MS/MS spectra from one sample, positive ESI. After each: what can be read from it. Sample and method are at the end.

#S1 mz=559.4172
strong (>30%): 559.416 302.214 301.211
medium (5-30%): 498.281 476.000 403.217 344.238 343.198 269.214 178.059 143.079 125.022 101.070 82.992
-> By mass alone: 101.070 C4H9N2O+. No formula scored well. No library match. RT 515 s.

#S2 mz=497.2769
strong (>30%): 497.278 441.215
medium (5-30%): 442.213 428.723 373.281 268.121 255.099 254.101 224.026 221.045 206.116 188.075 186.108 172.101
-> Composition C28H43NaO4P+; not identified further. Another ion of the same compound would help confirm this. RT 495 s.

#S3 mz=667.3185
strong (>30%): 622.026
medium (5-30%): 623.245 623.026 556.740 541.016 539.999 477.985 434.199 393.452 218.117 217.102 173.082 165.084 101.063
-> Composition C30H51O16+; not identified further. A better scan would help confirm this. Much of the strong signal is not assigned to this ion. RT 286 s.

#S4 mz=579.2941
strong (>30%): 302.143 301.140 [C16H22NaO4+]
medium (5-30%): 472.735 303.231 302.207 301.206 299.769 289.227 279.883 227.132 219.069 203.036 [C11H7O4+] 198.899 142.951
-> Best ion formula, uncertain: C32H44NaO8+. Another ion of the same compound would help confirm this. RT 429 s.

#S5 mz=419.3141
strong (>30%): 149.023 [C8H5O3+]
medium (5-30%): 384.784 281.145 254.095 209.150 203.873 202.103 173.108 172.096 171.140 [C10H19O2+] 150.026 135.122 87.046 [C4H7O2+] 85.103 [C6H13+]
-> Best ion formula, uncertain: C26H43O4+. Likely class: Benzene and substituted derivatives. RT 585 s.

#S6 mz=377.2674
strong (>30%): 149.024 [C8H5O3+]
medium (5-30%): 312.292 241.139 232.133 194.080 172.099 150.027 148.091 102.091
weak (<5%): 337.148 336.184 283.122 147.834 87.042
-> Best ion formula, uncertain: C23H37O4+. Likely class: Benzene and substituted derivatives. RT 547 s.
Chance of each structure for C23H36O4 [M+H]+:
- 2-O-decyl 1-O-pentyl benzene-1,2-dicarboxylate, CCCCCCCCCCOC(=O)c1ccccc1C(=O)OCCCCC: 14%
- 1-O-hexyl 2-O-(7-methyloctyl) benzene-1,2-dicarboxylate, CCCCCCOC(=O)c1ccccc1C(=O)OCCCCCCC(C)C: 5%
- 1-O-heptyl 2-O-octan-4-yl benzene-1,2-dicarboxylate, CCCCCCCOC(=O)c1ccccc1C(=O)OC(CCC)CCCC: 4%
- 1-O-hexyl 2-O-nonyl benzene-1,2-dicarboxylate, CCCCCCCCCOC(=O)c1ccccc1C(=O)OCCCCCC: 3%
- not listed: 74%

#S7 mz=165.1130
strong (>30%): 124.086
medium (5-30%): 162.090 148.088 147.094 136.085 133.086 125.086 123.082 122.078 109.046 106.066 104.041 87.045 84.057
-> Losses from the precursor: NH3 to 148.088. Ranked ion formulas (unconfirmed): C8H13N4+, score 0.78. Assuming C8H13N4+: fragment formulas: 148.088 C8H10N3+, 124.086 C6H10N3+, 106.066 C7H8N+, 84.057 C3H6N3+. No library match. RT 567 s.

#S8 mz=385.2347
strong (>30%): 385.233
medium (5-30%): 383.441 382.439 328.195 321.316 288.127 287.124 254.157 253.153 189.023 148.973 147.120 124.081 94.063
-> Best ion formula, uncertain: C22H34NaO4+. RT 531 s.

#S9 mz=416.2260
strong (>30%): 202.107 [C9H16NO4+] 145.048 [C6H9O4+]
medium (5-30%): 416.228 [C20H34NO8+ precursor] 285.170 [C15H25O5+] 264.058 216.124 [C10H18NO4+] 203.112 162.078 [C6H12NO4+] 159.064 [C7H11O4+] 144.075 126.087 123.115 [C9H15+] 115.038 [C5H7O3+] 102.093 [C5H12NO+]
-> Ion C20H34NO8+, likely [M+H]+ of C20H33NO8; structure open. A better scan would help confirm this. RT 182 s.
Chance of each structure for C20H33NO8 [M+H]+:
- COC(=O)CCC(=O)OCCN1C(C)(C)CC(OC(=O)CCC(=O)O)CC1(C)C (in silico): 16%
- not listed: 84%

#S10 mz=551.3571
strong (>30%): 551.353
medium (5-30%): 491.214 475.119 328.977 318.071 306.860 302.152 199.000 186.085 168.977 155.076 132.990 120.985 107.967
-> Best ion formula, uncertain: C29H52NaO8+. Another ion of the same compound would help confirm this. RT 431 s.

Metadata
Acquired on: maXis
Sample: run type: blank; method: C18 reversed phase, positive mode, LC-MS/MS, maXis Impact
Study: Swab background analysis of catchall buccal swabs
